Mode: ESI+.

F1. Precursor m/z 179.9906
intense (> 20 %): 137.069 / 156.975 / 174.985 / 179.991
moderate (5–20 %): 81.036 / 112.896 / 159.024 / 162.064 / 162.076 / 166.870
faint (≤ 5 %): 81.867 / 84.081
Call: Reads as inorganic or metal-containing ion. Estimated probability 0.80. Elutes at 14 s.

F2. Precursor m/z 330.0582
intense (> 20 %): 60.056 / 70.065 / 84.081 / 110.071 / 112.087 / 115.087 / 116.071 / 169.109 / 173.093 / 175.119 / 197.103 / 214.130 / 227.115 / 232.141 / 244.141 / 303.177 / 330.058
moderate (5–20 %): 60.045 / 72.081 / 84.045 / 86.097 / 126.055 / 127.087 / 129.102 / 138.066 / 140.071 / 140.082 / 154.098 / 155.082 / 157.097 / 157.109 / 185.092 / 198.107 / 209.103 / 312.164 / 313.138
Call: Low-mass fragments fit 155.082 C7H11N2O2+, 140.071 C7H10NO2+, 138.066 C6H8N3O+, 127.087 C6H11N2O+, 116.071 C5H10NO2+, 115.087 C5H11N2O+, 112.087 C5H10N3+, 110.071 C5H8N3+, 86.097 C5H12N+, 84.081 C5H10N+, 84.045 C4H6NO+, 72.081 C4H10N+, 70.065 C4H8N+, 60.045 C2H6NO+. Commonly read as 110.071 (histidine immonium), 84.081 (lysine or pipecolate immonium), 70.065 (proline immonium), though other structures fit. No confident formula. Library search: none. Elutes at 19 s.

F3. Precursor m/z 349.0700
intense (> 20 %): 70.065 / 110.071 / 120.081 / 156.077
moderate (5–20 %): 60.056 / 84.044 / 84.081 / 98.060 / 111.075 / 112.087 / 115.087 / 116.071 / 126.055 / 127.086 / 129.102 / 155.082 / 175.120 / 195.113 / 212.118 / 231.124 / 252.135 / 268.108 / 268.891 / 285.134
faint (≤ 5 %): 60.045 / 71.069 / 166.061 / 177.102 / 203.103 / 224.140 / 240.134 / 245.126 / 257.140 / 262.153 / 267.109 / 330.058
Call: Low-mass fragments fit 156.077 C6H10N3O2+, 155.082 C7H11N2O2+, 129.102 C6H13N2O+, 126.055 C6H8NO2+, 120.081 C8H10N+, 116.071 C5H10NO2+, 115.087 C5H11N2O+, 112.087 C5H10N3+, 110.071 C5H8N3+, 98.060 C5H8NO+, 84.081 C5H10N+, 84.044 C4H6NO+, 70.065 C4H8N+. Commonly read as 120.081 (phenylalanine immonium), 110.071 (histidine immonium), 70.065 (proline immonium), though other structures fit. Candidate ion formulas, none certain: C15H14ClN4O4+ 0.14. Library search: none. Elutes at 20 s.

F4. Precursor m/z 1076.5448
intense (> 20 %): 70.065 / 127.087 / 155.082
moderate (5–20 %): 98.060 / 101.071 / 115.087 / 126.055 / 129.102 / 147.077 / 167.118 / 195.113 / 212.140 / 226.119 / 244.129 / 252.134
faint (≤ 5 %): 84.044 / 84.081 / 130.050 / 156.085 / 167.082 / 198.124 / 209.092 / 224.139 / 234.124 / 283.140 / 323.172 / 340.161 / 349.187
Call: Low-mass fragments fit 167.118 C9H15N2O+, 155.082 C7H11N2O2+, 147.077 C5H11N2O3+, 129.102 C6H13N2O+, 127.087 C6H11N2O+, 126.055 C6H8NO2+, 115.087 C5H11N2O+, 101.071 C4H9N2O+, 98.060 C5H8NO+, 70.065 C4H8N+. Commonly read as 70.065 (proline immonium), though other structures fit. No confident formula. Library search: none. Elutes at 24 s.

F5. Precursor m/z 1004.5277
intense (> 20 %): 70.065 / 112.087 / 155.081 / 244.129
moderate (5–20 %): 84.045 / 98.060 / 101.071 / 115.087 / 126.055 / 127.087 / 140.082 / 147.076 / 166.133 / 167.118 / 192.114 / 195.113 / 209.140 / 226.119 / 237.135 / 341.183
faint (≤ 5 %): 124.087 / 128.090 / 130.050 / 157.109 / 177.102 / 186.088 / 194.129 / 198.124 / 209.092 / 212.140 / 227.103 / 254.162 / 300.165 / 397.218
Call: Low-mass fragments fit 166.133 C9H16N3+, 147.076 C5H11N2O3+, 140.082 C6H10N3O+, 127.087 C6H11N2O+, 115.087 C5H11N2O+, 112.087 C5H10N3+, 101.071 C4H9N2O+, 98.060 C5H8NO+, 84.045 C4H6NO+, 70.065 C4H8N+. Commonly read as 70.065 (proline immonium), though other structures fit. No confident formula. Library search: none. Elutes at 26 s.

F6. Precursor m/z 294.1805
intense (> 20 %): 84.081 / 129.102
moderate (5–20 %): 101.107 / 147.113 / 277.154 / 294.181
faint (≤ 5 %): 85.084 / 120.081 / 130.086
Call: [M+H]+ of C15H23N3O3; a weak lead is Lysylphenylalanine, NCCCCC(N)C(=O)NC(Cc1ccccc1)C(=O)O or something close to it. Estimated probability 0.59. Elutes at 26 s.
Structure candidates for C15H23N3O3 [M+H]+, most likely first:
  Lysylphenylalanine, NCCCCC(N)C(=O)NC(Cc1ccccc1)C(=O)O 0.59
  phenylalanyllysine, NCCCCC(NC(=O)C(N)Cc1ccccc1)C(=O)O 0.06
  none of these 0.35
Assigned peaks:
  84.081: C5H10N+
  101.107: C5H13N2+
  129.102: C6H13N2O+
  147.113: C6H15N2O2+
  277.154: C15H21N2O3+ (loss of NH3)
  294.181: C15H24N3O3+ (precursor)

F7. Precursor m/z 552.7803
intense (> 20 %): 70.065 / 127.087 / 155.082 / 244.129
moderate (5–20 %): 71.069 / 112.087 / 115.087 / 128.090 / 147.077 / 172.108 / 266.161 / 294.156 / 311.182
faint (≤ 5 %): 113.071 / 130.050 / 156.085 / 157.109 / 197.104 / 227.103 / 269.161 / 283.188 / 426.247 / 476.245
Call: Low-mass fragments fit 172.108 C7H14N3O2+, 155.082 C7H11N2O2+, 147.077 C5H11N2O3+, 127.087 C6H11N2O+, 115.087 C5H11N2O+, 112.087 C5H10N3+, 70.065 C4H8N+. Commonly read as 70.065 (proline immonium), though other structures fit. No confident formula. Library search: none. Elutes at 27 s.

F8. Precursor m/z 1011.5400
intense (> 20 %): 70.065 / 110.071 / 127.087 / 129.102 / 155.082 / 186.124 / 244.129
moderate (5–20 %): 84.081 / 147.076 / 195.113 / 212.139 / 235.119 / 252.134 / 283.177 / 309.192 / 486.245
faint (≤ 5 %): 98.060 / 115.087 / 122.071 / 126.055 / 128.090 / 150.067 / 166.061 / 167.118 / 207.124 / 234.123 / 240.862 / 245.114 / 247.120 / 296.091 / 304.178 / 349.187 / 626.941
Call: Low-mass fragments fit 155.082 C7H11N2O2+, 147.076 C5H11N2O3+, 129.102 C6H13N2O+, 127.087 C6H11N2O+, 110.071 C5H8N3+, 84.081 C5H10N+, 70.065 C4H8N+. Commonly read as 110.071 (histidine immonium), 70.065 (proline immonium), though other structures fit. No confident formula. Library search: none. Elutes at 29 s.

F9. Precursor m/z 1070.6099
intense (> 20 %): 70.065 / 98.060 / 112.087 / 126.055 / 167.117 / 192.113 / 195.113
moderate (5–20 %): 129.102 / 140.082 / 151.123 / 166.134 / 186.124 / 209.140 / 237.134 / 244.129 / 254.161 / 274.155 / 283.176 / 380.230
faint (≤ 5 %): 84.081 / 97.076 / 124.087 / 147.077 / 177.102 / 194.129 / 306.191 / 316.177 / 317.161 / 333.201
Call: Low-mass fragments fit 166.134 C9H16N3+, 151.123 C9H15N2+, 129.102 C6H13N2O+, 126.055 C6H8NO2+, 112.087 C5H10N3+, 98.060 C5H8NO+, 70.065 C4H8N+. Commonly read as 70.065 (proline immonium), though other structures fit. No confident formula. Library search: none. Elutes at 30 s.

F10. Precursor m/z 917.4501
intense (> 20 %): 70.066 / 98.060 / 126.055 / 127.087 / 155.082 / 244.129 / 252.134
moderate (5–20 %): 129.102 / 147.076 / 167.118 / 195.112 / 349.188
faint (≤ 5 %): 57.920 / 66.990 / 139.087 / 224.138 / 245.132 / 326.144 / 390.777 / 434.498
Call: Ion formula probably C40H61N12O13+. Class: Polypeptides. Estimated probability 0.87. Elutes at 35 s.
Assigned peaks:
  70.066: C4H8N+
  98.060: C5H8NO+
  126.055: C6H8NO2+
  127.087: C6H11N2O+
  129.102: C6H13N2O+
  147.076: C5H11N2O3+
  155.082: C7H11N2O2+
  167.118: C9H15N2O+
  195.112: C10H15N2O2+
  244.129: C10H18N3O4+
  252.134: C12H18N3O3+
  326.144: C12H24NO9+

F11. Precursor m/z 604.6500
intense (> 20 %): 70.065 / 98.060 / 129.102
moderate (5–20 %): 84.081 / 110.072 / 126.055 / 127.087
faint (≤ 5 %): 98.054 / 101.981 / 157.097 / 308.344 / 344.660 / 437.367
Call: Low-mass fragments fit 127.087 C6H11N2O+, 126.055 C6H8NO2+, 98.060 C5H8NO+, 84.081 C5H10N+, 70.065 C4H8N+. Commonly read as 70.065 (proline immonium), though other structures fit. No confident formula. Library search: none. Elutes at 47 s.

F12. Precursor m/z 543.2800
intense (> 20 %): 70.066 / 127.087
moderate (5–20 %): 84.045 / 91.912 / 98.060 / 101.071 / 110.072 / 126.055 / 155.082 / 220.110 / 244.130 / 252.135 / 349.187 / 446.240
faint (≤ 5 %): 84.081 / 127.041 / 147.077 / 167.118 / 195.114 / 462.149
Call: Low-mass fragments fit 155.082 C7H11N2O2+, 127.087 C6H11N2O+, 126.055 C6H8NO2+, 101.071 C4H9N2O+, 98.060 C5H8NO+, 84.045 C4H6NO+, 70.066 C4H8N+. Commonly read as 84.045 (glutamate or glutamine fragment), 70.066 (proline immonium), though other structures fit. No confident formula. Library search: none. Elutes at 56 s.

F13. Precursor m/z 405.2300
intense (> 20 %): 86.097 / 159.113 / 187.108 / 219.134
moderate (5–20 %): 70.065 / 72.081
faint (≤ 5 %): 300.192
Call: Low-mass fragments fit 159.113 C7H15N2O2+, 86.097 C5H12N+, 72.081 C4H10N+, 70.065 C4H8N+. Commonly read as 86.097 (leucine or isoleucine immonium), though other structures fit. No confident formula. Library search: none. Elutes at 59 s.

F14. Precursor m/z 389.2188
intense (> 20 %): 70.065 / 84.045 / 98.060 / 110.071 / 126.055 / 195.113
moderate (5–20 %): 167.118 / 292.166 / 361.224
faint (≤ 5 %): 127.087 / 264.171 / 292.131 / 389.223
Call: Ion C20H29N4O4+, likely [M+H]+ of C20H28N4O4; structure open. Estimated probability 0.80. Elutes at 64 s.
Structure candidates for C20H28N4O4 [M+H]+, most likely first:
  O=C1C2CCCN2C(=O)C2CCCN2C(=O)C2CCCN2C(=O)C2CCCN12 (in silico) 0.20
  none of these 0.80
Assigned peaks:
  70.065: C4H8N+
  84.045: C4H6NO+
  98.060: C5H8NO+
  110.071: C5H8N3+
  126.055: C6H8NO2+
  167.118: C9H15N2O+
  195.113: C10H15N2O2+
  292.166: C15H22N3O3+ (loss of C5H7NO)
  361.224: C19H29N4O3+ (loss of CO)
  389.223: C20H29N4O4+ (precursor)

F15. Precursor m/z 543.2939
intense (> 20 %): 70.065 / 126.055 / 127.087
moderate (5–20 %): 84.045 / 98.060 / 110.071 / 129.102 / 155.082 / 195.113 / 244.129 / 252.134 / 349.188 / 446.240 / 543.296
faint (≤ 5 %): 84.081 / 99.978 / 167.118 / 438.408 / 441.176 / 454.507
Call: Low-mass fragments fit 155.082 C7H11N2O2+, 129.102 C6H13N2O+, 127.087 C6H11N2O+, 126.055 C6H8NO2+, 110.071 C5H8N3+, 84.045 C4H6NO+, 70.065 C4H8N+. Commonly read as 110.071 (histidine immonium), 84.045 (glutamate or glutamine fragment), 70.065 (proline immonium), though other structures fit. No confident formula. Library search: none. Elutes at 65 s.

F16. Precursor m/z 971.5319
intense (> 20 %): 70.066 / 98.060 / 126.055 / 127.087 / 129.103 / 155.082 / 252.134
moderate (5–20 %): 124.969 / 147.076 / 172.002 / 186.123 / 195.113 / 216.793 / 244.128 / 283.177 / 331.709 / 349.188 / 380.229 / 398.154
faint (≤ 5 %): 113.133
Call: Ion formula probably C45H71N12O12+. Class: Polypeptides. Estimated probability 0.70. Elutes at 68 s.
Structure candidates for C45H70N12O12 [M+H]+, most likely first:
  NCCCCC(NC(=O)CNC(=O)C1CCCN1C(=O)C1CCCN1C(=O)C1CCCN1C(=O)C1CCCN1C(=O)C1CCCN1C(=O)CN)C(=O)N1CCCC1C(=O)NC(CCC(N)=O)C(=O)O (in silico) 0.11
  none of these 0.89
Assigned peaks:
  70.066: C4H8N+
  98.060: C5H8NO+
  113.133: C8H17+
  126.055: C6H8NO2+
  127.087: C6H11N2O+
  129.103: C6H13N2O+
  147.076: C5H11N2O3+
  155.082: C7H11N2O2+
  186.123: C8H16N3O2+
  195.113: C10H15N2O2+
  244.128: C10H18N3O4+
  252.134: C12H18N3O3+
  283.177: C13H23N4O3+

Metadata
Sample origin: Homo sapiens
Mass spectrometer: Q Exactive
Preparation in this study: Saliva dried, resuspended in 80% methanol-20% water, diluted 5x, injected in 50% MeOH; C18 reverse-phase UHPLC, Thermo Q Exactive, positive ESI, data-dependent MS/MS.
Extract: 80% methanol
Time: 16:00 h
Material: saliva
Dataset: SEED - Saliva Dataset
MassIVE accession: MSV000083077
